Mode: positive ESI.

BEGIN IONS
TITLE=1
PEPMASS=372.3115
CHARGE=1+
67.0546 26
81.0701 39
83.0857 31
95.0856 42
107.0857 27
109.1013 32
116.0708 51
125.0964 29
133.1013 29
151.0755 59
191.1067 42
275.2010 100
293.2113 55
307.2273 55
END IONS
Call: Ion formula C21H42NO4+; adduct and structure open. A better scan would help confirm this. Estimated probability 0.96. Eluted at 5.3 min.
Peak formulas, by exact mass: 67.0546 = C5H7+ | 81.0701 = C6H9+ | 83.0857 = C6H11+ | 95.0856 = C7H11+ | 107.0857 = C8H11+ | 109.1013 = C8H13+ | 125.0964 = C8H13O+ | 151.0755 = C9H11O2+ | 191.1067 = C12H15O2+

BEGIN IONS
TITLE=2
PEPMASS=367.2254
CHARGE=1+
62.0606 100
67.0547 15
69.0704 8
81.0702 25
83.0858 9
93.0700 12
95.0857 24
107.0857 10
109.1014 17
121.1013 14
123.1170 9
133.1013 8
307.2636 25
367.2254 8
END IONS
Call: Fragments with one fitting formula: 123.1170 C9H15+, 109.1014 C8H13+, 107.0857 C8H11+, 95.0857 C7H11+, 93.0700 C7H9+, 83.0858 C6H11+, 81.0702 C6H9+, 69.0704 C5H9+, 67.0547 C5H7+, 62.0606 C2H8NO+. Eluted at 5.4 min.

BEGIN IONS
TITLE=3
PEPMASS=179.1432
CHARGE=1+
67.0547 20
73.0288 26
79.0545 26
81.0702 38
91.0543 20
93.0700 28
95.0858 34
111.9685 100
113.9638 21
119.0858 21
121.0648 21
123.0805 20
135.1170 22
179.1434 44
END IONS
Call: Ion formula C12H19O+; adduct and structure open. Estimated probability 0.99. Eluted at 5.4 min.
Peak formulas, by exact mass: 67.0547 = C5H7+ | 79.0545 = C6H7+ | 81.0702 = C6H9+ (C6H10O lost) | 91.0543 = C7H7+ (C5H12O lost) | 93.0700 = C7H9+ (C5H10O lost) | 95.0858 = C7H11+ (C5H8O lost) | 119.0858 = C9H11+ (C3H8O lost) | 121.0648 = C8H9O+ (C4H10 lost) | 123.0805 = C8H11O+ (C4H8 lost) | 179.1434 = C12H19O+ (precursor)
Candidates for C12H18O [M+H]+, with the chance of each: Propofol, CC(C)c1cccc(C(C)C)c1O 0.27 | 3-(6,6-dimethyl-2-bicyclo[3.1.1]hept-2-enyl)propanal, CC1(C)C2CC=C(CCC=O)C1C2 0.05 | C=C1C2CCC(C2)C1(C)CCC=O 0.04 | dodeca-2,4,6-trienal, CCCCCC=CC=CC=CC=O 0.03 | not listed 0.61

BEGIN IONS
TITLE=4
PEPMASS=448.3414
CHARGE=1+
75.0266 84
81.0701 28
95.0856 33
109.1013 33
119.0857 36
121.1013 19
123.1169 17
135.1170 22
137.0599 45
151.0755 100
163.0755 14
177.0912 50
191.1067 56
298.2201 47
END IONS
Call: Tentative composition C25H47NNaO4+. Another ion of the same compound would help confirm this. Estimated probability 0.73. Eluted at 5.5 min.
Peak formulas, by exact mass: 81.0701 = C6H9+ | 95.0856 = C7H11+ | 109.1013 = C8H13+ | 119.0857 = C9H11+ | 123.1169 = C9H15+ | 137.0599 = C8H9O2+ | 151.0755 = C9H11O2+ | 163.0755 = C10H11O2+ | 177.0912 = C11H13O2+ | 191.1067 = C12H15O2+

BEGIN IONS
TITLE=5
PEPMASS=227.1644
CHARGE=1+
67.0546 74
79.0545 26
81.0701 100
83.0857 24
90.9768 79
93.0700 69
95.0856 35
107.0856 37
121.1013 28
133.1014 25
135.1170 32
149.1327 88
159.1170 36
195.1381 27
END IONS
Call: Ion C13H23O3+, likely [M+H]+ of C13H22O3; structure open. Estimated probability 0.86. Eluted at 5.5 min.
Peak formulas, by exact mass: 67.0546 = C5H7+ | 79.0545 = C6H7+ | 81.0701 = C6H9+ | 83.0857 = C6H11+ | 93.0700 = C7H9+ | 95.0856 = C7H11+ | 107.0856 = C8H11+ | 149.1327 = C11H17+ (C2H6O3 lost) | 159.1170 = C12H15+ (CH8O3 lost) | 195.1381 = C12H19O2+ (CH4O lost)

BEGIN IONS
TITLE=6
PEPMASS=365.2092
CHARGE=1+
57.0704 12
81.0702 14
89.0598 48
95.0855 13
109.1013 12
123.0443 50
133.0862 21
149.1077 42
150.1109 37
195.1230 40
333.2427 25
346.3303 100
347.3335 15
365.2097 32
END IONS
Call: Ion formula C19H34KO4+; adduct and structure open. Another ion of the same compound would help confirm this. Eluted at 5.5 min.

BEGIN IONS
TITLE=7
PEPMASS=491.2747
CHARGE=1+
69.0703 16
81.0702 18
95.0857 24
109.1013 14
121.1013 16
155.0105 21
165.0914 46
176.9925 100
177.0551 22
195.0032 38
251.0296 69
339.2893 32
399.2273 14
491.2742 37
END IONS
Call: Tentatively the lipid LPG O-16:1 (C22H45O8P, [M+Na]+). Estimated probability 0.65. Eluted at 5.5 min.
Peak formulas, by exact mass: 69.0703 = C5H9+ | 81.0702 = C6H9+ | 95.0857 = C7H11+ | 109.1013 = C8H13+ | 165.0914 = C10H13O2+ | 176.9925 = C3H7NaO5P+ | 177.0551 = C10H9O3+ | 195.0032 = C3H9NaO6P+ | 251.0296 = C6H13NaO7P+ | 339.2893 = C21H39O3+ | 399.2273 = C19H37NaO5P+ (C3H8O3 lost) | 491.2742 = C22H45NaO8P+ (precursor)

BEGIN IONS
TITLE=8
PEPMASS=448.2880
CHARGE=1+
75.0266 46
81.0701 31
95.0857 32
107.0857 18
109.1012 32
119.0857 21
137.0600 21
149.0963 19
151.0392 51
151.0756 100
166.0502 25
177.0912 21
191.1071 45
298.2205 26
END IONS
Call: Ion C26H42NO3S+, likely [M+H]+ of C26H41NO3S; structure open. Estimated probability 0.88. Eluted at 5.5 min.
Peak formulas, by exact mass: 75.0266 = C3H7S+ | 81.0701 = C6H9+ | 95.0857 = C7H11+ | 107.0857 = C8H11+ | 109.1012 = C8H13+ | 119.0857 = C9H11+ | 137.0600 = C8H9O2+ | 149.0963 = C10H13O+ | 151.0392 = C8H7O3+ | 151.0756 = C9H11O2+ | 166.0502 = C8H8NO3+ | 177.0912 = C11H13O2+ | 191.1071 = C12H15O2+ | 298.2205 = C17H32NOS+
Candidates for C26H41NO3S [M+H]+, with the chance of each: CSCCNC(=O)C(C)CCCC(C)=CCCC1(C)CCc2cc(O)c(C)c(C)c2O1 (in silico) 0.16 | not listed 0.84

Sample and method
Sample origin: Mus musculus
Acquired on: Q Exactive
Preparation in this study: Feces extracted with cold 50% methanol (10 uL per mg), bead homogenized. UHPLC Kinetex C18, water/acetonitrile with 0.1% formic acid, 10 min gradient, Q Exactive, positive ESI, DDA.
This injection: method: C18 positive mode DDA Q Exactive; material: feces
Dataset: Maternal Infant Mouse Antibiotics
MassIVE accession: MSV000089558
